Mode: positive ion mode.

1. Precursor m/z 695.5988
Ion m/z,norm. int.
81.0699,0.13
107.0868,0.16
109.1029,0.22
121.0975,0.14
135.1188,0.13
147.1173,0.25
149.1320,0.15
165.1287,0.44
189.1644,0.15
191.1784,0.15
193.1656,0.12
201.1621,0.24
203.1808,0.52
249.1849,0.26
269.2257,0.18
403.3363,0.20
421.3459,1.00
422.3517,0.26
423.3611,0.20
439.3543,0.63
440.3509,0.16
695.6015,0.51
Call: Ion formula probably C46H79O4+. Observed at 19.1 min.

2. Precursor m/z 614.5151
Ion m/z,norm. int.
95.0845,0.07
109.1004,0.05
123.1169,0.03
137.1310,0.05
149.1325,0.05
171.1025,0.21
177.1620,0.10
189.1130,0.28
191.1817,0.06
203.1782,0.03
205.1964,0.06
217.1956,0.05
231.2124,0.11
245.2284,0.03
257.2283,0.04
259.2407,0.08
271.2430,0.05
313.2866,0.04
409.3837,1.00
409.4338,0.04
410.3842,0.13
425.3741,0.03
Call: Ion formula probably C39H68NO4+. Another ion of the same compound would help confirm this. Observed at 19.2 min.
Assigned peaks: 409.3837 C30H49+ | 271.2430 C20H31+ | 259.2407 C19H31+ | 217.1956 C16H25+ | 189.1130 C9H17O4+ | 171.1025 C9H15O3+ | 109.1004 C8H13+

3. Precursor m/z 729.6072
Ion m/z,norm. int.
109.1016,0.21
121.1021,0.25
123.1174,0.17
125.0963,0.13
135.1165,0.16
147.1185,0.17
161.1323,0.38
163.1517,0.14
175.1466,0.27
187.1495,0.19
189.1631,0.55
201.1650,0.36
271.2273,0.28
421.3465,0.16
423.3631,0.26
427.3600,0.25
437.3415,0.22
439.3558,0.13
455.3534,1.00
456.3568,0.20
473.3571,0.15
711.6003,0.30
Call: Ion formula probably C46H81O6+. Another ion of the same compound would help confirm this. Observed at 19.2 min.
Assigned peaks: 455.3534 C30H47O3+ | 439.3558 C30H47O2+ | 423.3631 C30H47O+ | 271.2273 C16H31O3+ | 189.1631 C14H21+ | 125.0963 C8H13O+ | 109.1016 C8H13+

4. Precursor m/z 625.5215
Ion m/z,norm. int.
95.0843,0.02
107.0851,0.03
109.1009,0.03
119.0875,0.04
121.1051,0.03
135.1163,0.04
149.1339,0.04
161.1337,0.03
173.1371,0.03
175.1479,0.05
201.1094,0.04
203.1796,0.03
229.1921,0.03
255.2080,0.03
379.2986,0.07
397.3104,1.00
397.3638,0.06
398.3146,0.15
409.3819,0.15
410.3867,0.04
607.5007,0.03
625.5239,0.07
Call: Ion formula probably C41H69O4+. Observed at 19.2 min.
Assigned peaks: 625.5239 C41H69O4+ precursor | 409.3819 C30H49+ | 397.3104 C27H41O2+ | 379.2986 C27H39O+

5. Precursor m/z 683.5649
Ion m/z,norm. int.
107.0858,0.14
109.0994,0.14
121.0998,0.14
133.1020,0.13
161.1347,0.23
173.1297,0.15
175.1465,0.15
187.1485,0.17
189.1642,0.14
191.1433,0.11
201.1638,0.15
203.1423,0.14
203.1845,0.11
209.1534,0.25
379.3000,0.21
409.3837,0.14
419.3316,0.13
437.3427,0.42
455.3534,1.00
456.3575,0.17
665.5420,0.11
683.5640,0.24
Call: Small ions: 107.0858 C8H11+. No formula scored well. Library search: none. Observed at 19.2 min.

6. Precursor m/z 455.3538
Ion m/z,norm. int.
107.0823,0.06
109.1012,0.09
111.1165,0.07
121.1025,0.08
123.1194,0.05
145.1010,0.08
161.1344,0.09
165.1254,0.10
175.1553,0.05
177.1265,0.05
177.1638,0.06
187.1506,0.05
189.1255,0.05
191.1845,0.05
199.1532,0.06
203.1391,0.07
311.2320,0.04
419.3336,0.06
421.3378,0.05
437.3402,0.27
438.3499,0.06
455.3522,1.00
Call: Ion formula C30H47O3+; adduct and structure open. Observed at 19.2 min.

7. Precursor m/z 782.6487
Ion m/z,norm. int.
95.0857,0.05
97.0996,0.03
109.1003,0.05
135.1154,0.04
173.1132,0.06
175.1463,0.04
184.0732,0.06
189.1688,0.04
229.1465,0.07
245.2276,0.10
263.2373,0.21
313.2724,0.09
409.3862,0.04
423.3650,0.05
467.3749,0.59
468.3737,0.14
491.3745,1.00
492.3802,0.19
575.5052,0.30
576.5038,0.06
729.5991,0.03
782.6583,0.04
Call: Ion formula C46H88NO8+; adduct and structure open. Observed at 19.3 min.

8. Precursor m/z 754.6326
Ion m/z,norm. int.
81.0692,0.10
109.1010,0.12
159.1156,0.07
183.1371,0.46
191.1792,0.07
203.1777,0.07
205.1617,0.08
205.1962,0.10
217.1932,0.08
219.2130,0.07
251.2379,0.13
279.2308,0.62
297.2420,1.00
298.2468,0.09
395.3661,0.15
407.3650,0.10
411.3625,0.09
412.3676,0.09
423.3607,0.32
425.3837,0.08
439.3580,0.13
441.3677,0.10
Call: Small ions: 109.1010 C8H13+, 81.0692 C6H9+. No formula scored well. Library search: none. Observed at 19.3 min.

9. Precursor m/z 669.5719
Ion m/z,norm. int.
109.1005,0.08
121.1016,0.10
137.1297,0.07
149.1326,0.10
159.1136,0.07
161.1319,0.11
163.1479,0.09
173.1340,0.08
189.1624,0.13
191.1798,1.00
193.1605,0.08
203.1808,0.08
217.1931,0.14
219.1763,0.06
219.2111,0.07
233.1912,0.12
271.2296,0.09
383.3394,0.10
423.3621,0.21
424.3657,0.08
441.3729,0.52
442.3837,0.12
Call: Small ions: 109.1005 C8H13+. No formula scored well. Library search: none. Observed at 19.3 min.

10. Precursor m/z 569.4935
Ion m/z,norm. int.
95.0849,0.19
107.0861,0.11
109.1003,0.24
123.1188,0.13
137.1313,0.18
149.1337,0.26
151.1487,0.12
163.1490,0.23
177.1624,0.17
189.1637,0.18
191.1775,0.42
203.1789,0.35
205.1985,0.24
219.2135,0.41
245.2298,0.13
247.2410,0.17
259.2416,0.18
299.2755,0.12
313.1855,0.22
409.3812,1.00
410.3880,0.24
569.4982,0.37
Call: Ion formula probably C38H65O3+. Likely class: Prenol lipids. Observed at 19.4 min.
Ranked candidates for C38H64O3 [M+H]+: CC1(C)CCC2(CCCCCCCCC(=O)O)CCC3(C)C(=CCC4C5(C)CCC(O)C(C)(C)C5CCC43C)C2C1 (13%) | C=C(C)C1CCC2(COC(=O)CCCCCCC)CCC3(C)C(CCC4C5(C)CCC(O)C(C)(C)C5CCC43C)C12 (8%) | C=C(C)C1CCC2(C(=O)OCCCCCCCC)CCC3(C)C(CCC4C5(C)CCC(O)C(C)(C)C5CCC43C)C12 (7%) | not listed (72%)
Assigned peaks: 569.4982 C38H65O3+ precursor | 409.3812 C30H49+ (C8H16O3 lost) | 259.2416 C19H31+ | 247.2410 C18H31+ | 203.1789 C15H23+ | 189.1637 C14H21+ | 151.1487 C11H19+ | 109.1003 C8H13+ | 107.0861 C8H11+ | 95.0849 C7H11+

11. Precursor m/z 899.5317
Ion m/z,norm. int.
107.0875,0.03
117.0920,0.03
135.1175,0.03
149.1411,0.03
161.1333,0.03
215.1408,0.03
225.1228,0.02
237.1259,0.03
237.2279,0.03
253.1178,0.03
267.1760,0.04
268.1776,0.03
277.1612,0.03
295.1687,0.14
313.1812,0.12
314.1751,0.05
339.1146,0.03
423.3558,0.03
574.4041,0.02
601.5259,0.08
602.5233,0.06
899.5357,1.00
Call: No formula scored well. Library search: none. Observed at 19.5 min.

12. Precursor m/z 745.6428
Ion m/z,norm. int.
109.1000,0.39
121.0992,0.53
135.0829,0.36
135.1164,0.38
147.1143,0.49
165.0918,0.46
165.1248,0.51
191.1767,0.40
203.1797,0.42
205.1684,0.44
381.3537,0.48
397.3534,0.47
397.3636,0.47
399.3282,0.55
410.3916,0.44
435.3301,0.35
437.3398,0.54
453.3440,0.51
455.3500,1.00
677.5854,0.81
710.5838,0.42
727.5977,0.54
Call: Small ions: 165.0918 C10H13O2+. No formula scored well. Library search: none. Observed at 19.7 min.

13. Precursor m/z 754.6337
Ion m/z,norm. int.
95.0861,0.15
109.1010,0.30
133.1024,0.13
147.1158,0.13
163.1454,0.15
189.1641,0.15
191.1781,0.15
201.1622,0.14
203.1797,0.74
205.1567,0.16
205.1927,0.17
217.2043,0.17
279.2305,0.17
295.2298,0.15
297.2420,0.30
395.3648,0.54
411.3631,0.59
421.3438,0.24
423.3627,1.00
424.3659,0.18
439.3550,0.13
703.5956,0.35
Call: Ion formula probably C48H84NO5+. Observed at 19.7 min.
Ranked candidates for C48H80O5 [M+NH4]+: CCC1OC(OC2C(OC3CCC4(C)C(CCC5(C)C4CC=C4C6CC(C)(C)CCC6(C(C)=O)CCC45C)C3C)OC(C)C(C)C2C)C(C)C(C)C1C (15%) | CCC1OC(OC2C(C)COC(OC3CCC4(C)C(CCC5(C)C4CC=C4C6CC(C)(C)CCC6(C(C)=O)CCC45C)C3(C)C)C2C)C(C)C(C)C1C (6%) | not listed (79%)
Assigned peaks: 439.3550 C30H47O2+ | 423.3627 C30H47O+ | 411.3631 C29H47O+ | 297.2420 C18H33O3+ | 295.2298 C21H29N+• | 279.2305 C18H31O2+ | 203.1797 C15H23+ | 189.1641 C14H21+ | 109.1010 C8H13+ | 95.0861 C7H11+

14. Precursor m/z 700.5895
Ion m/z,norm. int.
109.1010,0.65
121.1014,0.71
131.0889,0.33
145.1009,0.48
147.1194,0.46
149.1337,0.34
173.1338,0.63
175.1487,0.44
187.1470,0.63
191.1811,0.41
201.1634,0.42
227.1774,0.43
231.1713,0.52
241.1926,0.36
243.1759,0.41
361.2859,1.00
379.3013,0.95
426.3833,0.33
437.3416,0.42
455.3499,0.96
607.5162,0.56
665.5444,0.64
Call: Ion formula probably C44H78NO5+. Observed at 19.7 min.

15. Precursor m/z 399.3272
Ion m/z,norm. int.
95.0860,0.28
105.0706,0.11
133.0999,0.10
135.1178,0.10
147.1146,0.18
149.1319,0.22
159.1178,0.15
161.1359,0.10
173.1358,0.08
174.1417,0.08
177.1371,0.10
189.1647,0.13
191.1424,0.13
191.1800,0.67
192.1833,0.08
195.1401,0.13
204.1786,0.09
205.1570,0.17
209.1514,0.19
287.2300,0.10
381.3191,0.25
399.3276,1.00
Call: Ion formula probably C27H43O2+. Observed at 19.8 min.

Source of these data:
Source given for the study: eudicotyledons
Acquired on: Maxis II q-TOF
Preparation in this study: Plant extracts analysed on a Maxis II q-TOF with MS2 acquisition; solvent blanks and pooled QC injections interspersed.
Dataset: Various plant parts
